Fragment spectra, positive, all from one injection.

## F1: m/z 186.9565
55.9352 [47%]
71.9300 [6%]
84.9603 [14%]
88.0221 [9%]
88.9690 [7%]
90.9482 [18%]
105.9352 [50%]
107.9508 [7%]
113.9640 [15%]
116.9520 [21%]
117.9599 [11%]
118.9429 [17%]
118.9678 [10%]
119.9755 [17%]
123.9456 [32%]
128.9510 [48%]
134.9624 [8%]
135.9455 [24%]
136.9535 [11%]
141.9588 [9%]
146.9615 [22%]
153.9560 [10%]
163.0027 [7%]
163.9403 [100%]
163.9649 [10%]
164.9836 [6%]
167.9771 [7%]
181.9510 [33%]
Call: Reads as inorganic or metal-containing ion. Confidence 0.80. Elutes at 1.6 min.

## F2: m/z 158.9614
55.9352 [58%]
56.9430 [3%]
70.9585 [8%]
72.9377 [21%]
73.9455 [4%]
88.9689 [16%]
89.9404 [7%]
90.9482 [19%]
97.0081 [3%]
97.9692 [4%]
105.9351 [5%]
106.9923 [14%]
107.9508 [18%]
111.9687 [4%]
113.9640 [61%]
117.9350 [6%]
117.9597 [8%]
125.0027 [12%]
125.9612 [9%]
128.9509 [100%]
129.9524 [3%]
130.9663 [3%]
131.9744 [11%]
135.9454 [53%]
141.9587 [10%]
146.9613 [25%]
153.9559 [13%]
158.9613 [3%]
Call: Reads as inorganic or metal-containing ion. Confidence 0.80. Elutes at 1.6 min.

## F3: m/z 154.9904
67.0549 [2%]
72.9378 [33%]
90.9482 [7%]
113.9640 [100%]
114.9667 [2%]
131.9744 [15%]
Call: Reads as inorganic or metal-containing ion. Confidence 0.80. Elutes at 1.5 min.

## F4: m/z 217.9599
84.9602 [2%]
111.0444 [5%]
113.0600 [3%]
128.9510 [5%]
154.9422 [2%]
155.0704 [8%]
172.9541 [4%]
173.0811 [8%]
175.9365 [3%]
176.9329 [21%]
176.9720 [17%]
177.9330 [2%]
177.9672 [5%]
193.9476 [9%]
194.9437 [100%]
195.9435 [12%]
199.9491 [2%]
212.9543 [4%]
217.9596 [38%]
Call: Reads as inorganic or metal-containing ion. Confidence 0.80. Elutes at 1.6 min.

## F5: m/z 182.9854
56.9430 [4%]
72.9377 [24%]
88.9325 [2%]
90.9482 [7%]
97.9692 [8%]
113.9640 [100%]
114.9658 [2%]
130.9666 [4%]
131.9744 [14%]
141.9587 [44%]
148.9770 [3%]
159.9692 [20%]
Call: Reads as inorganic or metal-containing ion. Confidence 0.80. Elutes at 1.6 min.

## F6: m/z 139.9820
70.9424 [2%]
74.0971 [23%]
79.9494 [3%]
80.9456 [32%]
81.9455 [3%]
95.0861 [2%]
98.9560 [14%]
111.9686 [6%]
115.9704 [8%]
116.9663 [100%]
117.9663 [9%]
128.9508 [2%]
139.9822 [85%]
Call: Reads as inorganic or metal-containing ion. Confidence 0.80. Elutes at 1.6 min.

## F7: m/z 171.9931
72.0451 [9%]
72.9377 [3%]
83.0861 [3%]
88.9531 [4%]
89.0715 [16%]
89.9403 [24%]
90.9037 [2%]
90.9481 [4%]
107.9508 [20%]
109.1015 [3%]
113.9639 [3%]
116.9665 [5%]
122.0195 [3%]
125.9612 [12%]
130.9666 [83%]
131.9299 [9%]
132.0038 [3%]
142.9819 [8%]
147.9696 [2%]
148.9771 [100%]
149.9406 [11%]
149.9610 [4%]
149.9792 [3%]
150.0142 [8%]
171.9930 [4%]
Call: Reads as inorganic or metal-containing ion. Confidence 0.80. Elutes at 1.6 min.

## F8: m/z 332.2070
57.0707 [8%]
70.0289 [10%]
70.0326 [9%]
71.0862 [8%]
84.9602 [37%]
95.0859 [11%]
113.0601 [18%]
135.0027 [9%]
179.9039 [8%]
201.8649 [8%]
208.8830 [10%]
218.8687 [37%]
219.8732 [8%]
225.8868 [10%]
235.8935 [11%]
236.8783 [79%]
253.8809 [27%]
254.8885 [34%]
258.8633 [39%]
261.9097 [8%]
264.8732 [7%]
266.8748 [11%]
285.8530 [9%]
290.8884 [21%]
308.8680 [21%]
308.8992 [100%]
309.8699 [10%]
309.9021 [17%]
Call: Best ion formula, uncertain: C16H30NO6+. The call may need more than this one scan. Some main peaks are unassigned, so the spectrum may be mixed. Elutes at 1.5 min.

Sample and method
Instrument: Q Exactive
Preparation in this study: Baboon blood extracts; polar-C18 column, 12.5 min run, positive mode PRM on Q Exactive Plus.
Sample: run type: standard; method: polar-C18, positive PRM, Q Exactive Plus
Data set: Massive UTEP BB Pos PRM 04192019
Accession: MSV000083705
